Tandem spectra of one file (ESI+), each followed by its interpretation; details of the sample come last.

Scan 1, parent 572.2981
88.0395:17 C3H6NO2+ | 98.9858:14 | 106.0492:14 C3H8NO3+ | 155.0123:30 | 173.0206:21 C3H10O6P+ |
184.0777:29 | 185.0830:18 C12H11NO+• | 313.2772:76 C22H35N+• | 314.2870:25 | 371.2284:16 |
387.2899:100 C25H39O3+ | 388.3053:22 C21H42NO5+ | 400.2961:16 C22H43NO3P+ | 437.1595:22 | 467.2644:23 |
556.2941:17 | 570.3445:31 | 572.2970:63 precursor
Assignment: A weak lead: LPS 22:5, C28H46NO9P, [M+H]+. A better scan would help confirm this. RT = 427 s

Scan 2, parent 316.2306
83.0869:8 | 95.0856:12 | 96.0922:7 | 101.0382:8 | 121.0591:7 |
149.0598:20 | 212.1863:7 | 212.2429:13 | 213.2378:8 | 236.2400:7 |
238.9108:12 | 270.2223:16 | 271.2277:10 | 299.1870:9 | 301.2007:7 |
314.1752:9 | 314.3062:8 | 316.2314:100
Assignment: Ion formula probably C17H34NO2S+. A better scan would help confirm this. RT = 441 s

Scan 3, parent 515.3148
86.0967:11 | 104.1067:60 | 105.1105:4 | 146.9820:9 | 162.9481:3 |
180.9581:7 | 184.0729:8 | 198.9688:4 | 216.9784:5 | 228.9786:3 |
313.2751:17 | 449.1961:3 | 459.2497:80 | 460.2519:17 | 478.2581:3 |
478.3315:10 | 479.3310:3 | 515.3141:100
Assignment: Fragments with one fitting formula: 104.1067 C5H14NO+, 86.0967 C5H12N+. RT = 435 s

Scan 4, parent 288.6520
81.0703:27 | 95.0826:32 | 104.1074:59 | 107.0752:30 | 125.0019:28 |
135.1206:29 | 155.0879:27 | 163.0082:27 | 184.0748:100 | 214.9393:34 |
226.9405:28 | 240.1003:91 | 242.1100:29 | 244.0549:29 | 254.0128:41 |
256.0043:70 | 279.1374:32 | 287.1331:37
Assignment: Fragments with one fitting formula: 81.0703 C6H9+. RT = 416 s

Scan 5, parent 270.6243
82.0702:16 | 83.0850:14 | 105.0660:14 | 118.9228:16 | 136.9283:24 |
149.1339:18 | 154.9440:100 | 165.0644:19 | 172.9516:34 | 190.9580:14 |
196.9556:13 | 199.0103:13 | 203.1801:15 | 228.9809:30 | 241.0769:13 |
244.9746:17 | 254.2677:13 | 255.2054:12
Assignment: Likely inorganic or metal-containing ion. A better scan would help confirm this. RT = 415 s

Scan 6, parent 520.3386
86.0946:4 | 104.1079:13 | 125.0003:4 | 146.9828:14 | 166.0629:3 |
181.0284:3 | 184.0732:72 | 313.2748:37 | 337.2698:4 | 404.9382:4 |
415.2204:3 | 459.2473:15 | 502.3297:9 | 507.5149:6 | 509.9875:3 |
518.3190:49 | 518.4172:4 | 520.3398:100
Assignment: Ion formula C26H51NO7P+; adduct and structure open. A better scan would help confirm this. RT = 427 s

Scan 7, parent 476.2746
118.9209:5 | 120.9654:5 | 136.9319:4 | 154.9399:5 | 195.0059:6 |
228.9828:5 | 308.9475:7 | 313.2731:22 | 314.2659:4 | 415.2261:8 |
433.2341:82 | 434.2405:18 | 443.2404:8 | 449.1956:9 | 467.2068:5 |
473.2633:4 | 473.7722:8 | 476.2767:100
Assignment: Ion formula C21H44NNaO7P+; adduct and structure open. RT = 430 s

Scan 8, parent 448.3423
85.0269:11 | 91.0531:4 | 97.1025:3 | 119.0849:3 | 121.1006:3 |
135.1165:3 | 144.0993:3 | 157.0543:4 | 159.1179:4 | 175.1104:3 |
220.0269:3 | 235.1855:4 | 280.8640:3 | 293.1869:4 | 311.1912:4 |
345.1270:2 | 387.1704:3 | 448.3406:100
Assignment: Ion formula probably C27H46NO4+. RT = 440 s

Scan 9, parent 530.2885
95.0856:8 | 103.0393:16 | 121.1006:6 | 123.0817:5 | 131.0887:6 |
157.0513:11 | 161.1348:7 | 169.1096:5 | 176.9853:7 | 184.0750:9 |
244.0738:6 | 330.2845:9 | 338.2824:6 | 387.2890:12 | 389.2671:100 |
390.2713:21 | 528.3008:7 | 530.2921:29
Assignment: Ion formula probably C26H45NO8P+. RT = 432 s

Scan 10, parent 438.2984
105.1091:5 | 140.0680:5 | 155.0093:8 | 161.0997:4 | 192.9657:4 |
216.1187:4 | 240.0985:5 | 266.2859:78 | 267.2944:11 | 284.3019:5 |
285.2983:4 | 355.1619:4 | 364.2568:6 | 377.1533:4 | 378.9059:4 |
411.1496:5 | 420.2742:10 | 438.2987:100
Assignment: Ion formula C21H45NO6P+; adduct and structure open. RT = 447 s

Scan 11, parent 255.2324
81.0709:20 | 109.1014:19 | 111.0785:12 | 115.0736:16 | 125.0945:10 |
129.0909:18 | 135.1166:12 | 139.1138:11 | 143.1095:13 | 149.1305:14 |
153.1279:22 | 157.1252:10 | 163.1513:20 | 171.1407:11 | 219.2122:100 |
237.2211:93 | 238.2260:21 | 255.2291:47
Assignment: Ion formula C16H31O2+; adduct and structure open. A better scan would help confirm this. RT = 428 s

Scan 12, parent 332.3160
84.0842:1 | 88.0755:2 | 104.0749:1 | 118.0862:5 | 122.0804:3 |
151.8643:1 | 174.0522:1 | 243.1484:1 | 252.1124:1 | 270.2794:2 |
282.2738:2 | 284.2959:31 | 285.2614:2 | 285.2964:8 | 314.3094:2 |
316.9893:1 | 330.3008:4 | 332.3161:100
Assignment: Ion formula probably C19H42NO3+. A better scan would help confirm this. RT = 411 s

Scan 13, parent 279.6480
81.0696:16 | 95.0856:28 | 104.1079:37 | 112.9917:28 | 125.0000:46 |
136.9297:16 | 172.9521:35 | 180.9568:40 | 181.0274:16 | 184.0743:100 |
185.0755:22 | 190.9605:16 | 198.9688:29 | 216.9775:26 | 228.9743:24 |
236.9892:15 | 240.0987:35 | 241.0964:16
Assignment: No confident match or formula. RT = 416 s

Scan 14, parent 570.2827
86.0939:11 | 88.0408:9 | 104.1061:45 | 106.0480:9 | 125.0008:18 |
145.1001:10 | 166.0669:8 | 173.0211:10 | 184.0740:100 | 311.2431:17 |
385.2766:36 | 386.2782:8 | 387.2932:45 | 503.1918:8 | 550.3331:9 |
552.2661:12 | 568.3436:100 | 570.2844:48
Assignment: Ion formula C28H45NO9P+; adduct and structure open. A better scan would help confirm this. RT = 415 s

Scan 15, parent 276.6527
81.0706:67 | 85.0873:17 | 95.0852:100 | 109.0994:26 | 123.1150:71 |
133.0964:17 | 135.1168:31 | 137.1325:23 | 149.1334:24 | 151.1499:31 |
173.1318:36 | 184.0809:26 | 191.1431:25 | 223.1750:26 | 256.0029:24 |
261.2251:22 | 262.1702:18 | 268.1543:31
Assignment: Not annotated. RT = 433 s

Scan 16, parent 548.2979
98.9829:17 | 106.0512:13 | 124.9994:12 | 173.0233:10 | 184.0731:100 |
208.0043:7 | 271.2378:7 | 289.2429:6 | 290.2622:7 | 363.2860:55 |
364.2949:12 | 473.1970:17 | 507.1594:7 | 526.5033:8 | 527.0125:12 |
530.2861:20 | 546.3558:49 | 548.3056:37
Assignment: Likely the lipid LPS 20:3 (C26H46NO9P, [M+H]+). RT = 431 s

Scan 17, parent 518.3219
86.0954:5 C5H12N+ | 104.1067:47 C5H14NO+ | 146.9825:10 C2H5NaO4P+ | 162.9467:2 | 184.0755:7 C12H10NO+ |
228.9794:2 | 313.2736:16 C19H37O3+ | 314.2773:3 | 459.2491:63 C21H41NaO7P+ (loss of C3H9N) | 460.2507:14 |
478.2625:2 | 478.3289:4 C24H49NO6P+ (loss of HNaO) | 499.2179:2 | 515.3135:27 | 515.8193:20 |
516.3159:7 | 516.8163:3 | 518.3215:100 precursor
Assignment: Likely the lipid LPC 16:0 (C24H50NO7P, [M+Na]+). RT = 433 s

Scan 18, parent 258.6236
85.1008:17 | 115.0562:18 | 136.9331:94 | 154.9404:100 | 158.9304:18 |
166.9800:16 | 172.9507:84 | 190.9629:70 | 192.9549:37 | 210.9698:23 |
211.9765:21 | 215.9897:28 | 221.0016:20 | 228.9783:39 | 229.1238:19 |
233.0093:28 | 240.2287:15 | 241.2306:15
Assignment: Likely inorganic or metal-containing ion. RT = 413 s

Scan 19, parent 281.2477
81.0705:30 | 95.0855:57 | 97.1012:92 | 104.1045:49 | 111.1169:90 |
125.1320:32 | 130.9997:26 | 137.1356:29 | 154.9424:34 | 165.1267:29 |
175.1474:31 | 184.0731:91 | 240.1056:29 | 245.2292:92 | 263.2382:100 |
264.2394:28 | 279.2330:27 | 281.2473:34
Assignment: Fragments with one fitting formula: 125.1320 C9H17+, 111.1169 C8H15+, 97.1012 C7H13+, 95.0855 C7H11+. RT = 451 s

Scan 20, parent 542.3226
86.0969:2 | 124.9985:7 | 146.9813:9 C2H5NaO4P+ | 184.0739:100 | 185.0755:6 |
337.2782:7 | 361.2660:2 | 457.2247:2 | 473.2009:3 | 483.2486:10 C23H41NaO7P+ (loss of C3H9N) |
539.3116:3 | 542.3219:23 precursor
Assignment: Ion formula probably C26H50NNaO7P+. RT = 409 s

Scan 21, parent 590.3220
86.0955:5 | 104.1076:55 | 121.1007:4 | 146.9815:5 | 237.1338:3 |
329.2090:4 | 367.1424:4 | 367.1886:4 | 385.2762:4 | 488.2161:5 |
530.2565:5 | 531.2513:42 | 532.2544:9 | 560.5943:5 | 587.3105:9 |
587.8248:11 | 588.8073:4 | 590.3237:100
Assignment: Likely the lipid LPC 22:6 (C30H50NO7P, [M+Na]+). RT = 420 s

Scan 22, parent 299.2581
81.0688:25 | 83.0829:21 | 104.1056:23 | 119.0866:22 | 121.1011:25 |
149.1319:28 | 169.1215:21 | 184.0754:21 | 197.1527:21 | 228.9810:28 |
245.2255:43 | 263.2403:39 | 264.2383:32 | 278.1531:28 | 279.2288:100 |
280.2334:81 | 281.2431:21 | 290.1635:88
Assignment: Ion formula C18H35O3+; adduct and structure open. Much of the strong signal is not assigned to this ion. RT = 451 s

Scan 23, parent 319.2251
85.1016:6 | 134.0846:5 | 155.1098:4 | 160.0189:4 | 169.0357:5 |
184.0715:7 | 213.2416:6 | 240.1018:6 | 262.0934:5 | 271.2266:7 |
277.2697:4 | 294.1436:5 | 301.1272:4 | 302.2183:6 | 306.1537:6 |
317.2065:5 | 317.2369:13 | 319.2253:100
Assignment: Fragments with one fitting formula: 85.1016 C6H13+. RT = 433 s

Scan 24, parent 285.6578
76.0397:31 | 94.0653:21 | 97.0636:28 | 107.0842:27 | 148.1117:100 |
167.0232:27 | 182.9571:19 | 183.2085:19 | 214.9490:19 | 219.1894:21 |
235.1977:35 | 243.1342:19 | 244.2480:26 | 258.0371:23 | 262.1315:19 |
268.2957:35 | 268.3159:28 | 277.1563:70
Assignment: Fragments with one fitting formula: 76.0397 C2H6NO2+. RT = 438 s

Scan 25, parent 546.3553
86.0929:3 | 93.0708:3 | 104.1041:3 | 106.0499:3 | 125.0005:4 C2H6O4P+ |
163.1485:4 | 184.0734:100 C5H15NO4P+ | 185.0733:4 | 290.2563:3 | 363.2907:20 |
364.2988:5 C26H38N+ | 376.2868:3 | 443.2605:8 | 473.1946:4 | 528.3445:3 |
530.2885:4 | 544.3425:6 | 546.3588:40 precursor
Assignment: C28H53NO7P+; most likely C28H52NO7P as [M+H]+. No structure assigned. Class: Glycerophospholipids. RT = 430 s

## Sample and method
Sample origin: Mus musculus
MS platform: maXis
Material: small intestine
Treatment: control with PIC
Data set: CalTech murine model autism study
Repository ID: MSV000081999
